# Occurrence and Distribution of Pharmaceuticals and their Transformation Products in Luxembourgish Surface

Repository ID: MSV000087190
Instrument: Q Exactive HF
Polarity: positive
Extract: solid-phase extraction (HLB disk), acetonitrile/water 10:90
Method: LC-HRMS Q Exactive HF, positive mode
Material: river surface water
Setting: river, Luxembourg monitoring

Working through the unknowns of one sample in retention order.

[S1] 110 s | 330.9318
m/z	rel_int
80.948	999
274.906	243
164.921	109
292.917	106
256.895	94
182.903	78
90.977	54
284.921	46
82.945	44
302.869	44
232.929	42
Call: Likely inorganic or metal-containing ion.

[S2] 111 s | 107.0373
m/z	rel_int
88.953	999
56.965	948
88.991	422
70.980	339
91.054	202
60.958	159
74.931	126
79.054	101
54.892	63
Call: Unassigned.

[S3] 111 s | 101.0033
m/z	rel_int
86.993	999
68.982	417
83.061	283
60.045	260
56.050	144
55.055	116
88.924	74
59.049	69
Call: The ion is C2H6NaOS+. This ion alone may not settle the call.

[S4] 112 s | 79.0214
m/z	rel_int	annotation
79.021	999	C2H7OS+ precursor
63.998	640
61.011	220	C2H5S+ loss of H2O
62.019	54
62.990	22
Call: C2H6OS, seen as [M+H]+; assigned to Dimethyl sulfoxide, C[S+](C)[O-].
Ranked candidates for C2H6OS [M+H]+: Dimethyl sulfoxide, C[S+](C)[O-], p=0.90 | not listed, p=0.10

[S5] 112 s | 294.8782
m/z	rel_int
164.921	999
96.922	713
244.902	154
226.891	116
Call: Likely inorganic or metal-containing ion.

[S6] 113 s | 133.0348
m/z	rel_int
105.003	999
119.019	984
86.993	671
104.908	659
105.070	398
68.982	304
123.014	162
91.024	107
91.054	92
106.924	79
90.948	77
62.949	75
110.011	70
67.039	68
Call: Likely magnesium adduct ion: MgC3H9O4+.

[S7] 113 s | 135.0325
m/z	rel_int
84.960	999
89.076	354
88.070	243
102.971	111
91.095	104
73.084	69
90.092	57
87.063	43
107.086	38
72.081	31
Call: Likely calcium adduct ion: CaC3H11O3+. A better scan would help confirm this.

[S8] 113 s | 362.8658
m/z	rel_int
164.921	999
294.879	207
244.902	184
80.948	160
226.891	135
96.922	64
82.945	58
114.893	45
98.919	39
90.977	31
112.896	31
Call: Likely inorganic or metal-containing ion.

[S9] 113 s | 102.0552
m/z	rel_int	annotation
74.024	999	C2H4NO2+ loss of C2H4
74.060	512	C3H8NO+ loss of CO
102.055	490	C4H8NO2+ precursor
84.045	267	C4H6NO+ loss of H2O
56.050	223	C3H6N+ loss of CH2O2
85.029	76	C4H5O2+ loss of NH3
58.065	32
Call: Likely Homoserine lactone, NC1CCOC1=O (C4H7NO2, [M+H]+). Class: Carboxylic acids and derivatives.
Ranked candidates for C4H7NO2 [M+H]+: Homoserine lactone, NC1CCOC1=O, p=0.76 | not listed, p=0.24

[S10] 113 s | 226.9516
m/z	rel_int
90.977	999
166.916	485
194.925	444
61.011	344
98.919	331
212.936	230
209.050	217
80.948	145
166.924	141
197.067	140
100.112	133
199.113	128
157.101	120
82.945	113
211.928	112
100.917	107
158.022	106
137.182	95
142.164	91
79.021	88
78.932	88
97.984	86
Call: Likely inorganic or metal-containing ion.

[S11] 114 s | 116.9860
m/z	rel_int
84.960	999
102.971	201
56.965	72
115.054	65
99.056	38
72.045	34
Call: Likely calcium adduct ion: CaC2H5O3+.

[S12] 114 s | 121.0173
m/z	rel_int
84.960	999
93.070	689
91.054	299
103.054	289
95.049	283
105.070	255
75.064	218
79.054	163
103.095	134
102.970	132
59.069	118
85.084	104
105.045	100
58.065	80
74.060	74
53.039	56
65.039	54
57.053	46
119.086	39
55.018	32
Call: Likely calcium adduct ion: CaC3H8NNa+. A better scan would help confirm this.

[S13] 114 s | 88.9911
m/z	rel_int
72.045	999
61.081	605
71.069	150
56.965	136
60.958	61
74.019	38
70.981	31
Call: Likely inorganic or metal-containing ion. A better scan would help confirm this.

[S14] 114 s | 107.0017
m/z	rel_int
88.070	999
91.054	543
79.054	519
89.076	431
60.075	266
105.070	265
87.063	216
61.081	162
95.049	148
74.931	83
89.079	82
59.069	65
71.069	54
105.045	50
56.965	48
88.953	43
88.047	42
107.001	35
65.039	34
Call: Likely inorganic or metal-containing ion. A better scan would help confirm this.

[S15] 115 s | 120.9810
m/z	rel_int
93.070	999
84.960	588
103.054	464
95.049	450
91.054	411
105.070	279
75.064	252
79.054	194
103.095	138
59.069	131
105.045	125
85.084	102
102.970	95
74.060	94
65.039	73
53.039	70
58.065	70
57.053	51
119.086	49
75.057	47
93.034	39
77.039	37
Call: Likely inorganic or metal-containing ion. A better scan would help confirm this.
